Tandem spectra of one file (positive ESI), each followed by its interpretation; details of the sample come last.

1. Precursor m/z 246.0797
84.0825  0.05
86.0994  0.02
91.0566  0.06
93.0705  0.06 C7H9+ (C3H7NO4S lost)
103.0538  0.10 C8H7+ (C2H9NO4S lost)
110.0720  0.02
116.0739  0.02
121.0656  1.00 C8H9O+ (C2H7NO3S lost)
122.0692  0.08
123.0692  0.02
129.1019  0.04
136.0434  0.03
147.1120  0.02
166.1221  0.13 C10H16NO+ (SO3 lost)
167.1266  0.02
Result: Ion C10H16NO4S+, likely [M+H]+ of C10H15NO4S; structure open. Likely class: Organic sulfuric acids and derivatives. This scan alone may not settle the call. Retention 68 s.
Structure candidates for C10H15NO4S [M+H]+, most likely first: CN(C)CCc1ccc(OS(=O)(=O)O)cc1 (in silico), p=0.19; something else, p=0.81

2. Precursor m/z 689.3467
86.0983  0.16
183.1133  0.12 C9H15N2O2+
200.1391  0.52 C9H18N3O2+
201.1236  0.27 C9H17N2O3+
211.1077  0.22 C10H15N2O3+
215.1396  0.11 C10H19N2O3+
216.0989  0.20
217.0831  0.14
228.1339  1.00
229.1201  0.18 C11H13N6+
234.1088  0.16 C8H16N3O5+
243.1346  0.21 C11H19N2O4+
244.1309  0.09 C11H14N7+
284.1238  0.11
325.1495  0.09 C13H25O9+
326.1343  0.12
343.1613  0.85
344.1649  0.19
356.2186  0.11 C17H30N3O5+
444.2070  0.09
456.2469  0.21 C20H34N5O7+
672.3231  0.08 C28H46N7O12+ (NH3 lost)
Result: Ion C28H49N8O12+, likely [M+H]+ of C28H48N8O12; structure open. Retention 225 s.

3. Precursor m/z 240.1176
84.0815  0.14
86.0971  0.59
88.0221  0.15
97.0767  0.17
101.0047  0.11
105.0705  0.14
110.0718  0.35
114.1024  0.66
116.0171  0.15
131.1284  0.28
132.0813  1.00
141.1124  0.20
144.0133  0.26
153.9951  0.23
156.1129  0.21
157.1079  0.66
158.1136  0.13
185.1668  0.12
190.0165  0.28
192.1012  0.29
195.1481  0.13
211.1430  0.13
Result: Small ions: 156.1129 C7H14N3O+, 132.0813 C9H10N+, 114.1024 C5H12N3+, 110.0718 C5H8N3+, 105.0705 C8H9+, 97.0767 C5H9N2+, 86.0971 C5H12N+, 84.0815 C5H10N+. Commonly read as 110.0718 (histidine immonium), 86.0971 (leucine or isoleucine immonium), though other structures fit. Retention 189 s.

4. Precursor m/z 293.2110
81.0708  0.30 C6H9+
95.0868  0.06
107.0904  0.05
109.0656  0.13 C7H9O+ (C11H20O2 lost)
109.1031  0.06
119.0853  0.11 C9H11+ (C9H18O3 lost)
121.1008  0.09 C9H13+ (C9H16O3 lost)
123.0808  0.09 C8H11O+ (C10H18O2 lost)
133.0990  0.12
135.0813  0.36 C9H11O+ (C9H18O2 lost)
136.0857  0.08
137.0605  1.00 C8H9O2+ (C10H20O lost)
139.1111  0.10
149.0957  0.07 C10H13O+ (C8H16O2 lost)
150.1013  0.10
151.0708  0.05
151.1128  0.57 C10H15O+ (C8H14O2 lost)
155.0865  0.05 C12H11+ (C6H18O3 lost)
159.1183  0.07
161.0938  0.05
163.1123  0.07 C11H15O+ (C7H14O2 lost)
293.2102  0.38 C18H29O3+ precursor
Result: Ion formula probably C18H29O3+. Retention 380 s.
Structure candidates for C18H28O3 [M+H]+, most likely first: Mueggelone, CCC=CCC1OC1C=CC1CCCCCCCC(=O)O1, p=0.10; 1-(4-hydroxy-3-methoxyphenyl)-9-methyldecan-3-one, COc1cc(CCC(=O)CCCCCC(C)C)ccc1O, p=0.05; [7]-Paradol, CCCCCCCCC(=O)CCc1ccc(O)c(OC)c1, p=0.03; something else, p=0.82

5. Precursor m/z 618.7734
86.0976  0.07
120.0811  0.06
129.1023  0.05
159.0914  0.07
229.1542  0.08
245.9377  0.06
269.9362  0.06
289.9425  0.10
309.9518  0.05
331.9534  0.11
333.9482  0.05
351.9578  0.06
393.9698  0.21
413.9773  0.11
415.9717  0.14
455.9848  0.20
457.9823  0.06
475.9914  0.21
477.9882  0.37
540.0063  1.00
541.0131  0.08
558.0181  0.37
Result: Small ions: 129.1023 C6H13N2O+, 120.0811 C8H10N+. Retention 276 s.

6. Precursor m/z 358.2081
84.0459  0.60
84.0825  0.13
86.0981  1.00
102.0555  0.30 C4H8NO2+
110.0725  0.38
114.1021  0.14 C5H12N3+
116.0704  0.14 C5H10NO2+
129.0658  0.26 C5H9N2O2+
129.1025  0.42 C6H13N2O+
138.0907  0.19
141.0661  0.17 C6H9N2O2+
156.0775  0.16 C6H10N3O2+
156.1051  0.15
182.1285  0.20 C9H16N3O+ (C6H12N2O4 lost)
183.1136  0.70 C9H15N2O2+ (C6H13N3O3 lost)
187.1441  0.20 C9H19N2O2+ (C6H9N3O3 lost)
196.1421  0.25
197.1287  0.47 C10H17N2O2+ (C5H11N3O3 lost)
200.0917  0.64 C9H14NO4+ (C6H14N4O lost)
201.1234  0.31 C9H17N2O3+ (C6H11N3O2 lost)
215.1380  0.52
358.2072  0.43 C15H28N5O5+ precursor
Result: Ion formula probably C15H28N5O5+. This scan alone may not settle the call. Retention 216 s.

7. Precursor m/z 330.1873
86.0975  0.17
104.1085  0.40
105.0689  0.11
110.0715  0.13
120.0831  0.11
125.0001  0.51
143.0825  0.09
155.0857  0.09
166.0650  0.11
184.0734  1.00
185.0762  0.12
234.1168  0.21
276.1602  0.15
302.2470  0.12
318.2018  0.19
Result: Small ions: 155.0857 C12H11+, 110.0715 C5H8N3+. Retention 280 s.

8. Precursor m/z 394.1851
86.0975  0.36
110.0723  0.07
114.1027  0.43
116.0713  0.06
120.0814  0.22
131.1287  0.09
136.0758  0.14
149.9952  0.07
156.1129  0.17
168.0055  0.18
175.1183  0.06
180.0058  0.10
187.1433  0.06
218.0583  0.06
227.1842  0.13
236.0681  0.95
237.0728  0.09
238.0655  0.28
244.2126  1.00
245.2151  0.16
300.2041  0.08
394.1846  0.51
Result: Small ions: 136.0758 C8H10NO+, 120.0814 C8H10N+, 116.0713 C5H10NO2+, 114.1027 C5H12N3+. Commonly read as 120.0814 (phenylalanine immonium), though other structures fit. Retention 216 s.

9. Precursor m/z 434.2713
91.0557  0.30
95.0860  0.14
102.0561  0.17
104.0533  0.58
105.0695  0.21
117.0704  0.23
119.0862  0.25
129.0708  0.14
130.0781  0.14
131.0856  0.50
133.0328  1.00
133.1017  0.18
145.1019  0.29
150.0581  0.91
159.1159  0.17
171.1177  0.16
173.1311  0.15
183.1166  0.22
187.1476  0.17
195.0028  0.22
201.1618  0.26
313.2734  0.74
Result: Small ions: 171.1177 C13H15+, 145.1019 C11H13+, 133.1017 C10H13+, 131.0856 C10H11+, 119.0862 C9H11+, 117.0704 C9H9+, 95.0860 C7H11+. Retention 450 s.

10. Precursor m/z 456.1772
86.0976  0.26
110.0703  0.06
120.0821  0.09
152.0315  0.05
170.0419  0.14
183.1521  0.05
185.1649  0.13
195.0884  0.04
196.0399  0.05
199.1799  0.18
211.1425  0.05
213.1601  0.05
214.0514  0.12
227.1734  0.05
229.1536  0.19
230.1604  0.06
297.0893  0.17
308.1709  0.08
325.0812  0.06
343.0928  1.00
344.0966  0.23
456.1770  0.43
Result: The ion is C18H31N3NaO7S+. Another ion of the same compound would help confirm this. Retention 267 s.

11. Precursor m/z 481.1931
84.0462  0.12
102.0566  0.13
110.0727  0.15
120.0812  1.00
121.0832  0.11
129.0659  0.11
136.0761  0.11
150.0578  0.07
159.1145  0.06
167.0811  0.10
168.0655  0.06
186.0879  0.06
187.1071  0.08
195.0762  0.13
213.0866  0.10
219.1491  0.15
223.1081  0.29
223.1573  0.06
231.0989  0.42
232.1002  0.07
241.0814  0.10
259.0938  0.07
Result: Small ions: 136.0761 C8H10NO+, 129.0659 C5H9N2O2+, 120.0812 C8H10N+. Commonly read as 120.0812 (phenylalanine immonium), though other structures fit. Retention 205 s.

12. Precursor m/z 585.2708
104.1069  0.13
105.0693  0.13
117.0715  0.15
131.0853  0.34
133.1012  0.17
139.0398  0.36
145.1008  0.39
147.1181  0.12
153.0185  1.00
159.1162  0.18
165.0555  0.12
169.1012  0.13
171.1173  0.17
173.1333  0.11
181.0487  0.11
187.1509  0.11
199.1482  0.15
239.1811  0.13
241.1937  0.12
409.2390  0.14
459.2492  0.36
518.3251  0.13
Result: Losses from the precursor: C6H8O6 to 409.2390. Small ions: 173.1333 C13H17+, 171.1173 C13H15+, 169.1012 C13H13+, 139.0398 C7H7O3+, 133.1012 C10H13+, 131.0853 C10H11+, 104.1069 C5H14NO+. Retention 400 s.

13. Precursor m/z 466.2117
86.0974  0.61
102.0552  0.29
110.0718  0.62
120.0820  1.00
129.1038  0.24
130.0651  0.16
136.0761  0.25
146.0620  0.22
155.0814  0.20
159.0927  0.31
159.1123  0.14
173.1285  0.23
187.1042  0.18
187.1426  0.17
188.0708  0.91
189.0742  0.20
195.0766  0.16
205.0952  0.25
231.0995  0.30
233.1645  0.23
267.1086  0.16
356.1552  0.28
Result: Small ions: 173.1285 C8H17N2O2+, 136.0761 C8H10NO+, 130.0651 C9H8N+, 110.0718 C5H8N3+, 102.0552 C4H8NO2+. Commonly read as 136.0761 (tyrosine immonium), 130.0651 (indole methylene), 110.0718 (histidine immonium), though other structures fit. Retention 221 s.

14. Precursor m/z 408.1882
86.0977  0.10
107.0493  0.12 C7H7O+
110.0721  0.15 C5H8N3+
114.1027  0.47 C5H12N3+
119.0505  0.10
120.0811  0.18 C8H10N+
129.1026  0.22 C6H13N2O+
136.0759  0.93 C8H10NO+
146.0603  0.23 C9H8NO+
147.1167  0.10 C11H15+
175.1168  0.11
176.0733  0.10
183.1137  0.10 C9H15N2O2+
187.1451  0.11 C9H19N2O2+
188.0697  0.45 C9H8N4O+•
222.0756  0.18 C9H10N4O3+•
227.1033  0.11 C10H15N2O4+ (C8H11N3O2 lost)
250.0712  0.93 C12H12NO5+ (C6H14N4O lost)
251.0725  0.14
349.1412  0.16 C17H21N2O6+ (CH5N3 lost)
380.1918  0.12
408.1876  1.00 C18H26N5O6+ precursor
Result: Ion formula probably C18H26N5O6+. Retention 195 s.
Structure candidates for C18H25N5O6 [M+H]+, most likely first: Estatin B, N=C(N)NCCCCNC(=O)C(Cc1ccc(O)cc1)NC(=O)C1OC1C(=O)O, p=0.20; NCCCCN=C(N)NC(=O)C(Cc1ccc(O)cc1)NC(=O)C1OC1C(=O)O, p=0.05; something else, p=0.75

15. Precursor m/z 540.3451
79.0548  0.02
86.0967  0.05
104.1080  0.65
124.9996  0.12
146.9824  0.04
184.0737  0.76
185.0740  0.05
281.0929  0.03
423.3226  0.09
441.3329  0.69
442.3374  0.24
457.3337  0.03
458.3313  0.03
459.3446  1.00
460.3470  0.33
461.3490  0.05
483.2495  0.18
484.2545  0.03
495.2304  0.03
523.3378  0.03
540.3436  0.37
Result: Ion formula probably C29H51NO6P+. Retention 381 s.

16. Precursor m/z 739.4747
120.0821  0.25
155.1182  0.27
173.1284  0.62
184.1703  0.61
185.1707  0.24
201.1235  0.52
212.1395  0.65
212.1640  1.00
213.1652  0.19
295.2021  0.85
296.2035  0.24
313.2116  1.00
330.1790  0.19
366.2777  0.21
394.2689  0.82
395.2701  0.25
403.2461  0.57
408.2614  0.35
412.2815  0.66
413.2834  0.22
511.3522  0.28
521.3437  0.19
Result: Small ions: 155.1182 C8H15N2O+. Retention 352 s.

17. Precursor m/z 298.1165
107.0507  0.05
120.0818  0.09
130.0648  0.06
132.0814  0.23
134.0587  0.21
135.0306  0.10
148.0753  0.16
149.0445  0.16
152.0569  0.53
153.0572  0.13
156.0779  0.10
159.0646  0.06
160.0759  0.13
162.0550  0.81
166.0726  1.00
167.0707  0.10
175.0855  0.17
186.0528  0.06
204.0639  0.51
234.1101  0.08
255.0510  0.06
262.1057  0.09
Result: Small ions: 166.0726 C6H8N5O+, 135.0306 C5H3N4O+, 132.0814 C9H10N+, 130.0648 C9H8N+. Retention 112 s.

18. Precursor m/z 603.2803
93.0712  0.11
105.0698  0.11 C8H9+
117.0707  0.19 C9H9+
119.0872  0.17
127.0399  0.36 C6H7O3+
131.0858  0.26 C10H11+
133.1020  0.25 C10H13+
139.0401  0.45 C7H7O3+
143.0857  0.18 C11H11+
145.1022  0.24 C11H13+
147.1171  0.15 C11H15+
153.0185  1.00 C7H5O4+
157.1018  0.14 C12H13+
159.1172  0.24 C12H15+
161.1340  0.14
165.0556  0.17 C9H9O3+
171.1176  0.16 C13H15+
173.1320  0.20 C13H17+
181.0512  0.18
184.0721  0.19
197.1328  0.15 C15H17+
199.1494  0.15 C15H19+
Result: Ion formula probably C32H43O11+. Retention 356 s.

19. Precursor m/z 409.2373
105.0708  0.17 C8H9+
117.0704  0.16 C9H9+
129.0699  0.09 C10H9+
130.0857  0.13
131.0866  0.22 C10H11+
133.1016  0.09 C10H13+
139.0397  0.31 C7H7O3+
143.0858  0.09 C11H11+
145.1015  0.40 C11H13+
147.1152  0.14
153.0185  1.00 C7H5O4+
154.0217  0.08
159.1166  0.35 C12H15+
165.0548  0.11 C9H9O3+
171.1174  0.09 C13H15+
173.1322  0.16 C13H17+
181.0495  0.16 C9H9O4+
195.0656  0.14 C10H11O4+
199.1480  0.13 C15H19+
239.1809  0.09 C18H23+ (C8H10O4 lost)
241.1939  0.18
409.2381  0.11 C26H33O4+ precursor
Result: Ion formula probably C26H33O4+. Retention 352 s.

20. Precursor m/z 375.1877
84.0453  0.56 C4H6NO+
86.0981  0.58
87.0563  0.48 C3H7N2O+
98.0252  0.28
102.0562  1.00
132.1021  0.92 C6H14NO2+
136.0397  0.67 C7H6NO2+
139.0506  0.29 C6H7N2O2+
153.0670  0.39 C7H9N2O2+
157.0610  0.89 C6H9N2O3+
169.0612  0.54 C7H9N2O3+
171.0766  0.61 C7H11N2O3+
181.0610  0.94 C8H9N2O3+ (C7H18N2O4 lost)
185.0555  0.39 C7H9N2O4+ (C8H18N2O3 lost)
197.1284  0.58 C10H17N2O2+ (C5H10N2O5 lost)
199.0709  0.75 C8H11N2O4+ (C7H16N2O3 lost)
209.0560  0.68
216.0981  0.98 C8H14N3O4+ (C7H13NO3 lost)
226.0812  0.41
243.1341  0.49 C11H19N2O4+ (C4H8N2O3 lost)
277.1190  0.67 C14H17N2O4+ (CH10N2O3 lost)
281.1141  0.39 C13H17N2O5+ (C2H10N2O2 lost)
Result: Ion C15H27N4O7+, likely [M+H]+ of C15H26N4O7; structure open. Retention 180 s.
Structure candidates for C15H26N4O7 [M+H]+, most likely first: Asn-Glu-Leu, CC(C)CC(NC(=O)C(CCC(=O)O)NC(=O)C(N)CC(N)=O)C(=O)O, p=0.13; Asn-Glu-Ile, CCC(C)C(NC(=O)C(CCC(=O)O)NC(=O)C(N)CC(N)=O)C(=O)O, p=0.09; something else, p=0.78

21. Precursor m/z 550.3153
81.0714  0.01
86.0975  0.03
104.1076  0.11 C5H14NO+
120.0816  0.01
125.0004  0.04 C2H6O4P+
184.0735  1.00 C5H15NO4P+
185.0763  0.06
258.1101  0.02
275.2002  0.01
397.3094  0.03
415.3200  0.02
514.2890  0.02
532.3024  0.11
533.3043  0.03
550.3118  0.03 C26H49NO9P+ precursor
Result: Ion C26H49NO9P+, likely [M+H]+ of C26H48NO9P; structure open. Likely class: Glycerophospholipids. Retention 287 s.

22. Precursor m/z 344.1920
84.0447  0.04
86.0971  0.06 C5H12N+
97.0767  0.05 C5H9N2+
98.0611  0.03
114.1025  0.24 C5H12N3+
138.0927  0.04
158.0811  0.13 C7H12NO3+ (C7H14N4O2 lost)
168.0648  0.04
171.0766  0.04
182.1287  0.06 C9H16N3O+ (C5H10N2O4 lost)
183.1130  0.10 C9H15N2O2+ (C5H11N3O3 lost)
186.0759  1.00 C8H12NO4+ (C6H14N4O lost)
187.0790  0.08
189.0857  0.06
196.0596  0.05
197.1269  0.03
215.1388  0.04
230.1963  0.05
285.1451  0.08 C13H21N2O5+ (CH5N3 lost)
316.1956  0.07
327.1655  0.03
344.1916  0.46 C14H26N5O5+ precursor
Result: Ion C14H26N5O5+, likely [M+H]+ of C14H25N5O5; structure open. Retention 183 s.
Structure candidates for C14H25N5O5 [M+H]+, most likely first: CC(C)C(NC(=O)C1OC1C(=O)O)C(=O)NCCCCNC(=N)N (in silico), p=0.23; something else, p=0.77

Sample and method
Organism or sample type: Kyphosus hawaiiensis
MS platform: maXis
Study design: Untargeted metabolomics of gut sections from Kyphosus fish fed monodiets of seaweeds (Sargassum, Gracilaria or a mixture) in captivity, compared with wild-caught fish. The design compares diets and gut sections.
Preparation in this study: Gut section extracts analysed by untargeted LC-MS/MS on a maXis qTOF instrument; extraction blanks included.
This injection: setting: wild-caught; material: gut (foregut or midgut); treatment: wild diet
Data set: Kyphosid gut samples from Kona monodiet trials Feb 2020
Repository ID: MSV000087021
